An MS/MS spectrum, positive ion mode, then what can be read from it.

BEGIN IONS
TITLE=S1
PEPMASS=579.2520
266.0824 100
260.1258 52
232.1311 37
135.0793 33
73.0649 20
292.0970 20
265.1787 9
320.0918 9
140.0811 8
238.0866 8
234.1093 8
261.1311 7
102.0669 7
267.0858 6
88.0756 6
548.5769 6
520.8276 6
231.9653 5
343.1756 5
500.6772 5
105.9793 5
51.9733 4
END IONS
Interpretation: Small ions: 140.0811 C6H10N3O+, 88.0756 C4H10NO+, 73.0649 C4H9O+. Retention 17.2 min.

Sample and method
Species: Theonella swinhoei
Instrument: Q Exactive
Strain: yellow chemotype
Data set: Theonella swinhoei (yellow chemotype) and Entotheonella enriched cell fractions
